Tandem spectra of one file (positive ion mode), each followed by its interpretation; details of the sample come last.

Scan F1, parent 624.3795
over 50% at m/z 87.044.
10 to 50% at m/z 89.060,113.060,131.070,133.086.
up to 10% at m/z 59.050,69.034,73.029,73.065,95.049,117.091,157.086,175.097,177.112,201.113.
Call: Fragments with one fitting formula: 133.086 C6H13O3+, 131.070 C6H11O3+, 113.060 C6H9O2+, 89.060 C4H9O2+, 87.044 C4H7O2+. Often a marker: 133.086 (polyethylene glycol unit), 89.060 (polyethylene glycol unit); isomers are possible. No formula scored well. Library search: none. Retention 2.7 min.

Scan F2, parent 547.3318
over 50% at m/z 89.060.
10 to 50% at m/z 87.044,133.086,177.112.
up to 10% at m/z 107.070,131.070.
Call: [M+H]+ of C24H50O13; best candidate, uncertain: dodecaethylene glycol, OCCOCCOCCOCCOCCOCCOCCOCCOCCOCCOCCOCCO. Estimated probability 0.60. Retention 2.7 min.
Chance of each structure for C24H50O13 [M+H]+: dodecaethylene glycol, OCCOCCOCCOCCOCCOCCOCCOCCOCCOCCOCCOCCO 60%; none of these 40%
Peaks: 87.044 C4H7O2+; 89.060 C4H9O2+; 133.086 C6H13O3+; 177.112 C8H17O4+

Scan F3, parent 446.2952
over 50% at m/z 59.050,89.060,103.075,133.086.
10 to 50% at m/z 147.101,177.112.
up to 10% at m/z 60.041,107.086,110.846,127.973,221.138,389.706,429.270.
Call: Likely nonaethylene glycol monomethyl ether, COCCOCCOCCOCCOCCOCCOCCOCCOCCO (C19H40O10, [M+NH4]+). Estimated probability 0.74. Retention 2.7 min.
Chance of each structure for C19H40O10 [M+NH4]+: nonaethylene glycol monomethyl ether, COCCOCCOCCOCCOCCOCCOCCOCCOCCO 74%; none of these 26%
Peaks: 59.050 C3H7O+; 89.060 C4H9O2+; 103.075 C5H11O2+ from *CCOCCOC; 133.086 C6H13O3+; 147.101 C7H15O3+ from *CCOCCOCCOC; 177.112 C8H17O4+; 429.270 C19H41O10+ (NH3 lost)

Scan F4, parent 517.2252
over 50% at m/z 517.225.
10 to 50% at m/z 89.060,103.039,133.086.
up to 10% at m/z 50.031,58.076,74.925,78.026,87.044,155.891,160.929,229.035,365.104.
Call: Likely formula C22H38O12 ([M+Na]+, ion C22H38NaO12+). Estimated probability 0.73. Retention 2.6 min.
Peaks: 87.044 C4H7O2+; 89.060 C4H9O2+; 103.039 C4H7O3+; 133.086 C6H13O3+; 517.225 C22H38NaO12+ precursor

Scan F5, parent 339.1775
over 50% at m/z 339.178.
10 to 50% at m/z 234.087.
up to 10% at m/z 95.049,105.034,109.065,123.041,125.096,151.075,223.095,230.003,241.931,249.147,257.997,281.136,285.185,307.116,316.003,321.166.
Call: Tentative composition C16H28NaO6+. Estimated probability 0.73. Retention 2.7 min.
Peaks: 95.049 C6H7O+; 105.034 C7H5O+; 109.065 C7H9O+; 123.041 C5H8NaO2+; 125.096 C8H13O+; 151.075 C9H11O2+; 223.095 C10H16NaO4+; 249.147 C13H22NaO3+ (C3H6O3 lost); 281.136 C13H22NaO5+ (C3H6O lost); 321.166 C16H26NaO5+ (H2O lost); 339.178 C16H28NaO6+ precursor

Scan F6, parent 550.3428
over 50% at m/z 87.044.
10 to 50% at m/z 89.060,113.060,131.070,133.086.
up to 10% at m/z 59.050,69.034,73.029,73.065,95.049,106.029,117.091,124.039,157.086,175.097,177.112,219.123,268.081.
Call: Likely formula C23H48O13 ([M+NH4]+, ion C23H52NO13+). Estimated probability 0.74. Retention 2.7 min.
Chance of each structure for C23H48O13 [M+NH4]+: COC(O)COCCOCCOCCOCCOCCOCCOCCOCCOCCOCCO 18%; OCCOCCOCCOCC(COCCOCCO)(COCCOCCO)COCCOCCO 4%; none of these 78%
Peaks: 73.029 C3H5O2+; 73.065 C4H9O+; 87.044 C4H7O2+; 89.060 C4H9O2+; 95.049 C6H7O+; 113.060 C6H9O2+; 117.091 C6H13O2+; 131.070 C6H11O3+; 133.086 C6H13O3+; 177.112 C8H17O4+; 268.081 C12H14NO6+

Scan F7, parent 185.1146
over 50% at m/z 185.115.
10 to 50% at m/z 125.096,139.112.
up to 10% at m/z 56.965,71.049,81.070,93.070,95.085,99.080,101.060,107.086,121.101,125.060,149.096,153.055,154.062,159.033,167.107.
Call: Fragments with one fitting formula: 125.060 C7H9O2+. No formula scored well. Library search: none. Retention 2.7 min.

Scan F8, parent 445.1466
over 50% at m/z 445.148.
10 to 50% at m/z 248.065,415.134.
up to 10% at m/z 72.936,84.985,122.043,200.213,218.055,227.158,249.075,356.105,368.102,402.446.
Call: Composition C21H26NaO9+; not identified further. This scan alone may not settle the call. Retention 2.7 min.

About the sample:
Organism: Homo sapiens
Mass spectrometer: Q Exactive
Extract: ethanol-water (1:1)
Treatment: bacteriophage therapy with antibiotics
Clinical group: Staphylococcus aureus device infection
Material: nasal cavity swab
Method: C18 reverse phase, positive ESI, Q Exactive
Time: day 15
Study: Bacteriophage
